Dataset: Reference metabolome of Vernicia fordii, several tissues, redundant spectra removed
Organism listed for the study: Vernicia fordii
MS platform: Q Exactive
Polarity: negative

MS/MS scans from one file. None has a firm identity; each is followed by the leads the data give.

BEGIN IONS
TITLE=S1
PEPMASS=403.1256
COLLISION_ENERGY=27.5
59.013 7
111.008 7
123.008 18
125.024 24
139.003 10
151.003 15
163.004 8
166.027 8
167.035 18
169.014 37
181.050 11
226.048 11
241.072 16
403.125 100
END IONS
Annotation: Losses from the precursor: C6H10O5 to 241.072. Tentative formulas, best first: C18H19N4O7- (94% of fragment height). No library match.

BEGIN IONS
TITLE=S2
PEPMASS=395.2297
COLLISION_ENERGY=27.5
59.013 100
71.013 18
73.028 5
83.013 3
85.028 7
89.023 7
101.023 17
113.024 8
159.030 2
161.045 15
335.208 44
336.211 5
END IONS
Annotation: Losses from the precursor: C2H4O2 to 335.208. Tentative formulas, best first: C19H31N4O5- (89% of fragment height). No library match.

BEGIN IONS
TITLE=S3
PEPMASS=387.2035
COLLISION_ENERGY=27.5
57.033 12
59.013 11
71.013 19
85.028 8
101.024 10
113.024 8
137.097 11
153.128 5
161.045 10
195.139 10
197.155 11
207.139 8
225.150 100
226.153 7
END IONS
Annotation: Tentative formulas, best first: C20H27N4O4- (91% of fragment height). If right, neutral C20H28N4O4, [M-H]-. Under C20H27N4O4-: fragments: 225.150 C13H21O3-, 207.139 C13H19O2-, 197.155 C12H21O2-, 195.139 C12H19O2-, 153.128 C10H17O-, 137.097 C9H13O-. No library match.

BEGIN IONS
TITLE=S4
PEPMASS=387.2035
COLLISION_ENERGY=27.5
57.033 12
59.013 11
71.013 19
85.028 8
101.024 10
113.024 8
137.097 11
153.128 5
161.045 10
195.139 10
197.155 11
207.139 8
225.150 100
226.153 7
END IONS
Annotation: Tentative formulas, best first: C20H27N4O4- (91% of fragment height). If right, neutral C20H28N4O4, [M-H]-. Under C20H27N4O4-: main product ions: 225.150 C13H21O3-, 207.139 C13H19O2-, 197.155 C12H21O2-, 195.139 C12H19O2-, 153.128 C10H17O-, 137.097 C9H13O-. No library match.

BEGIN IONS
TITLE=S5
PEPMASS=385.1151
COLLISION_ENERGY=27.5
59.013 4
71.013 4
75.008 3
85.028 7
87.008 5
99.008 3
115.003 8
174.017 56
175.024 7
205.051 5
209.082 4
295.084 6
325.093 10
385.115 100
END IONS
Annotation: Tentative formulas, best first: C18H17N4O6- (90% of fragment height). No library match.

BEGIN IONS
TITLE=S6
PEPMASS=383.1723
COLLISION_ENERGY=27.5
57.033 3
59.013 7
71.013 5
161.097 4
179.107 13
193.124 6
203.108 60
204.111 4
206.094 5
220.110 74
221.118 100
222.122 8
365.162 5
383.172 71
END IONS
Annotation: Reads as metal adduct ion.

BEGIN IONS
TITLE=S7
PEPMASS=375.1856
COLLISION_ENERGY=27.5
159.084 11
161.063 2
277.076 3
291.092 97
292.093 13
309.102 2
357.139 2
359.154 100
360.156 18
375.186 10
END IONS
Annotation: Tentative formulas, best first: C19H27N4O2S- (69% of fragment height). If right, neutral C19H28N4O2S, [M-H]-. Under C19H27N4O2S-: peaks explained: 359.154 C18H23N4O2S-, 291.092 C13H15N4O2S-, 159.084 C8H15OS-. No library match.

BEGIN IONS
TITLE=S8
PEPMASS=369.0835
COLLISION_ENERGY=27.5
85.028 72
93.034 29
111.008 29 C5H3O3-
129.019 26 C5H5O4-
151.040 26 C8H7O3-
173.045 65 C7H9O5- (C9H8O5 lost)
190.999 46
192.006 100
195.030 17 C9H7O5- (C7H10O5 lost)
205.035 32 C7H9O7- (C9H8O3 lost)
206.022 23 C10H6O5-•
207.030 100 C10H7O5- (C6H10O5 lost)
223.046 96 C7H11O8- (C9H6O2 lost)
369.084 72 precursor
END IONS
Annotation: [M-H]- of C16H18O10; probably fraxin, COc1cc2ccc(=O)oc2c(OC2OC(CO)C(O)C(O)C2O)c1O or a near isomer.
Possible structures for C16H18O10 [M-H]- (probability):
  80% fraxin, COc1cc2ccc(=O)oc2c(OC2OC(CO)C(O)C(O)C2O)c1O
  10% COc1cc2ccc(=O)oc2c(O)c1OC1OC(CO)C(O)C(O)C1O
  10% not listed

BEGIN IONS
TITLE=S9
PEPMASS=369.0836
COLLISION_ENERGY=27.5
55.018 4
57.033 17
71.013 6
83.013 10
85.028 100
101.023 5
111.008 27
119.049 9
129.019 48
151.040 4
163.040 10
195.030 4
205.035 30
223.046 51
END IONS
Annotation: Formula: undetermined. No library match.

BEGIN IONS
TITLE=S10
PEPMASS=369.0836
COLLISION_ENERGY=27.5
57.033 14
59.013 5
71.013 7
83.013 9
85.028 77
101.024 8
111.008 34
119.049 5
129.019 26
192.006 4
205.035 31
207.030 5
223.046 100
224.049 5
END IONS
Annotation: Formula: undetermined. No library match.

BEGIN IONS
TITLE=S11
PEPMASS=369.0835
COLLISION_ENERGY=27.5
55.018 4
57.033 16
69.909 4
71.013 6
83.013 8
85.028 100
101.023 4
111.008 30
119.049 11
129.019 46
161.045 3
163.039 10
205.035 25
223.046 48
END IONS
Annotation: Formula: undetermined. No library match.

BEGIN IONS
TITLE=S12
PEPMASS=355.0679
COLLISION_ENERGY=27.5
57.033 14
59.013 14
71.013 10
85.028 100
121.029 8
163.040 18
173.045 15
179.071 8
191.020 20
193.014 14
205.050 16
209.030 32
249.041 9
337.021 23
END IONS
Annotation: Best ion formula, uncertain: C15H15O10-.

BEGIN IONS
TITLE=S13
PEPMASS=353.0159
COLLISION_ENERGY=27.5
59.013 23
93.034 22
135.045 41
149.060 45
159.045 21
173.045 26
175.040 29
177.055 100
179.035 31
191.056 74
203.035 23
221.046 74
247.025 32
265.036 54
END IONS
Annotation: C14H9O11-; most likely C14H10O11 as [M-H]-. No structure assigned.

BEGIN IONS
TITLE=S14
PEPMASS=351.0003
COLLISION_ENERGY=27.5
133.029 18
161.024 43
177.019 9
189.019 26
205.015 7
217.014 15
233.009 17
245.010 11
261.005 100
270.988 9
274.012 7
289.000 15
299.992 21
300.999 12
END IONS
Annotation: C14H7O11-; most likely C14H8O11 as [M-H]-. No structure assigned.

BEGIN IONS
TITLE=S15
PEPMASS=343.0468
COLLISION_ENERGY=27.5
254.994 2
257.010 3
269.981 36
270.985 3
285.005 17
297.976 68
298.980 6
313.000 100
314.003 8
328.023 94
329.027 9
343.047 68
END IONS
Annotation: Tentatively COc1cc2c(=O)oc3c(OC)c(O)cc4c(=O)oc(c1OC)c2c34 (C17H12O8, [M-H]-). Likely class: Tannins.
Possible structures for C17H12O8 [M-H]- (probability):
  60% COc1cc2c(=O)oc3c(OC)c(O)cc4c(=O)oc(c1OC)c2c34
  6% COc1cc2oc(=O)c3c(OC)c(O)cc4oc(=O)c(c1OC)c2c43
  5% COc1c(OC)c2oc(=O)c3cc(O)c(O)c4oc(=O)c(c1C)c2c43
  3% COc1cc2c(=O)oc3c(OC)c(OC)cc4c(=O)oc(c1O)c2c34
  26% not listed

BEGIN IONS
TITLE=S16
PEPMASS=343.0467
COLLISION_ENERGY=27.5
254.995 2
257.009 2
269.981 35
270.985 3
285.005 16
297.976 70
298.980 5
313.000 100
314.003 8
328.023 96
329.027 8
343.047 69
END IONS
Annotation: Tentatively COc1cc2c(=O)oc3c(OC)c(O)cc4c(=O)oc(c1OC)c2c34 (C17H12O8, [M-H]-). Likely class: Tannins.
Possible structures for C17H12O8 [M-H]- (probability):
  60% COc1cc2c(=O)oc3c(OC)c(O)cc4c(=O)oc(c1OC)c2c34
  6% COc1cc2oc(=O)c3c(OC)c(O)cc4oc(=O)c(c1OC)c2c43
  5% COc1c(OC)c2oc(=O)c3cc(O)c(O)c4oc(=O)c(c1C)c2c43
  3% COc1cc2c(=O)oc3c(OC)c(OC)cc4c(=O)oc(c1O)c2c34
  26% not listed

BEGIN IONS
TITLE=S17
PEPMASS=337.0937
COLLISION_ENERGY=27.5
85.028 8
87.008 2
93.034 5
163.040 2
173.045 3
191.056 100 C7H11O6- (C9H6O2 lost)
192.059 4
337.094 3 precursor
END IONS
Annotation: Tentatively O=C(C=Cc1ccc(O)cc1)OC1CC(O)(C(=O)O)CC(O)C1O (C16H18O8, [M-H]-). Likely class: Organooxygen compounds.
Possible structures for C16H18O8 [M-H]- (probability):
  60% O=C(C=Cc1ccc(O)cc1)OC1CC(O)(C(=O)O)CC(O)C1O
  8% O=C(C=Cc1ccc(O)cc1)OC1(C(=O)O)CC(O)C(O)C(O)C1
  3% 4-P-Coumaroylquinic acid, O=C(C=Cc1ccc(O)cc1)OC1C(O)CC(O)(C(=O)O)CC1O
  29% not listed

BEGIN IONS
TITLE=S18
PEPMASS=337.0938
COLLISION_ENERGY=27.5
93.033 3
119.049 38 C8H7O- (*C=Cc1ccc(O)cc1)
163.040 100 C9H7O3- coumarate
164.043 5
173.045 9 C7H9O5- (*C1CC(O)(C(=O)O)CC(O)C1O)
191.056 13 C7H11O6- quinate
337.094 5 precursor
END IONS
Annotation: [M-H]- of C16H18O8, probably O=C(C=Cc1ccc(O)cc1)OC1CC(O)(C(=O)O)CC(O)C1O. Likely class: Organooxygen compounds.
Possible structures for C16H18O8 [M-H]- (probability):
  87% O=C(C=Cc1ccc(O)cc1)OC1CC(O)(C(=O)O)CC(O)C1O
  13% not listed

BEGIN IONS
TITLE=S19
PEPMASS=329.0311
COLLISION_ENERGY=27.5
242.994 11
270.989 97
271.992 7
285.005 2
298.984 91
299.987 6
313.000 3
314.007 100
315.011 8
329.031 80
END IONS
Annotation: [M-H]- of C16H10O8; a weak lead is 3,4'-Di-O-methylellagic acid, COc1cc2c(=O)oc3c(OC)c(O)cc4c(=O)oc(c1O)c2c34 or something close to it.
Possible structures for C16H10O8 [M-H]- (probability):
  8% COc1c(O)cc2c(=O)oc3c(OC)c(O)cc4c(=O)oc1c2c34
  7% 3,4'-Di-O-methylellagic acid, COc1cc2c(=O)oc3c(OC)c(O)cc4c(=O)oc(c1O)c2c34
  6% 2,3-Di-O-methylellagic acid, COc1cc2c(=O)oc3c(O)c(O)cc4c(=O)oc(c1OC)c2c34
  3% 4,4'-Di-O-methylellagic acid, COc1cc2c(=O)oc3c(O)c(OC)cc4c(=O)oc(c1O)c2c34
  76% not listed

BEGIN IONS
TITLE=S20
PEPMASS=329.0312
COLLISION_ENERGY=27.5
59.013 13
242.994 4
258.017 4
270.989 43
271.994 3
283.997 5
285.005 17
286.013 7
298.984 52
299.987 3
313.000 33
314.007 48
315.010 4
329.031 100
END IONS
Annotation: [M-H]- of C16H10O8; a weak lead is 3,4'-Di-O-methylellagic acid, COc1cc2c(=O)oc3c(OC)c(O)cc4c(=O)oc(c1O)c2c34 or something close to it.
Possible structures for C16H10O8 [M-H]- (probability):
  8% COc1c(O)cc2c(=O)oc3c(OC)c(O)cc4c(=O)oc1c2c34
  7% 3,4'-Di-O-methylellagic acid, COc1cc2c(=O)oc3c(OC)c(O)cc4c(=O)oc(c1O)c2c34
  6% 2,3-Di-O-methylellagic acid, COc1cc2c(=O)oc3c(O)c(O)cc4c(=O)oc(c1OC)c2c34
  3% 4,4'-Di-O-methylellagic acid, COc1cc2c(=O)oc3c(O)c(OC)cc4c(=O)oc(c1O)c2c34
  76% not listed

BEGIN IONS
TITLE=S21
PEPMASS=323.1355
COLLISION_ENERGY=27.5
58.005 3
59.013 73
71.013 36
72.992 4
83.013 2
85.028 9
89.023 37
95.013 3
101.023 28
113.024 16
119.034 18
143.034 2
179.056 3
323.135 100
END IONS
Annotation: Tentative formulas, best first: C14H19N4O5- (91% of fragment height). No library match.

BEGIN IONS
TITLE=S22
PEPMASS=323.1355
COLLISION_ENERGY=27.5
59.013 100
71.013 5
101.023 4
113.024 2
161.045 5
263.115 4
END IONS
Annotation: Tentative formulas, best first: C14H19N4O5- (85% of fragment height). If right, neutral C14H20N4O5, [M-H]-. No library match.

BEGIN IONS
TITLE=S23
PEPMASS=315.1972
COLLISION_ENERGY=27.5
59.014 2
241.160 3
257.156 2
267.176 6 C19H23O- (CH4O2 lost)
283.171 6 C19H23O2- (CH4O lost)
285.187 100 C19H25O2- (CH2O lost)
286.190 10
286.985 3
299.992 4
315.197 30 precursor
END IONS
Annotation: Best ion formula, uncertain: C20H27O3-.

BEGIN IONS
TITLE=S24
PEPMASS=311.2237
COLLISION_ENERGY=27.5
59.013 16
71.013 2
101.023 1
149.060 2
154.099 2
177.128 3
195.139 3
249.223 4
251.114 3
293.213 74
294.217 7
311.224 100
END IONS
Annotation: Losses from the precursor: H2O to 293.213. Tentative formulas, best first: C18H31O4- (44% of fragment height). Under C18H31O4-: fragments: 293.213 C18H29O3-, 249.223 C17H29O-, 177.128 C12H17O-. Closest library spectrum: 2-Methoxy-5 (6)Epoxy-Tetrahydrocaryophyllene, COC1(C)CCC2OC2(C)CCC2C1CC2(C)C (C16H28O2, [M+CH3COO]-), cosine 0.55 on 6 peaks; too weak to name it.

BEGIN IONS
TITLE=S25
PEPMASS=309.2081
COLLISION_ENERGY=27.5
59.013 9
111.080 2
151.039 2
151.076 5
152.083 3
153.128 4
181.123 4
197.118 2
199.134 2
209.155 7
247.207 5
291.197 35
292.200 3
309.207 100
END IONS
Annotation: Losses from the precursor: H2O to 291.197. Tentative formulas, best first: C18H29O4- (46% of fragment height). Under C18H29O4-: peaks explained: 291.197 C18H27O3-, 247.207 C17H27O-, 209.155 C13H21O2-, 199.134 C11H19O3-, 197.118 C11H17O3-, 181.123 C11H17O2-, 153.128 C10H17O-, 151.076 C9H11O2-, 151.039 C8H7O3-. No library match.

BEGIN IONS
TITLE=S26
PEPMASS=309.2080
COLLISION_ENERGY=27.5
57.033 6
59.013 27
71.013 4
71.049 4
89.023 4
151.076 3 C9H11O2- (C9H18O2 lost)
171.102 3 C9H15O3- (C9H14O lost)
195.139 14 C12H19O2- (C6H10O2 lost)
221.155 13 C14H21O2- (C4H8O2 lost)
223.134 5 C13H19O3- (C5H10O lost)
239.166 3 C14H23O3- (C4H6O lost)
291.197 74 C18H27O3- (H2O lost)
292.201 5
309.208 100 precursor
END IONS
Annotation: Best ion formula, uncertain: C18H29O4-. The call may need more than this one scan.

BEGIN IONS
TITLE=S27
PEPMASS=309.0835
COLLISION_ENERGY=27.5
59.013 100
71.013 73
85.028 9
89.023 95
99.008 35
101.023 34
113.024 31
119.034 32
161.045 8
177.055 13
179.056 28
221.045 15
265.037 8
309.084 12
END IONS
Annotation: Tentative formulas, best first: C12H13N4O6- (83% of fragment height). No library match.

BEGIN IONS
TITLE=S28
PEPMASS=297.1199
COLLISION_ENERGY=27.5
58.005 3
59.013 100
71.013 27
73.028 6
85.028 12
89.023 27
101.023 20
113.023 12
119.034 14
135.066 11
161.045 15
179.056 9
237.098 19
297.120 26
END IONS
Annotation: Losses from the precursor: C2H4O2 to 237.098. Tentative formulas, best first: C12H17N4O5- (73% of fragment height). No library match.

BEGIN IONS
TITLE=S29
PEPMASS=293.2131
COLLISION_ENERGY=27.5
57.033 1
59.013 3
71.013 2
83.049 1
89.023 2
139.112 3 C9H15O- (C9H14O2 lost)
153.129 2 C10H17O- (C8H12O2 lost)
161.045 1
191.180 4 C14H23- (C4H6O3 lost)
220.147 1 C14H20O2-•
221.155 2 C14H21O2- (C4H8O lost)
236.105 2
247.207 3 C17H27O- (CH2O2 lost)
293.213 100 precursor
END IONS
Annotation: Best ion formula, uncertain: C18H29O3-.
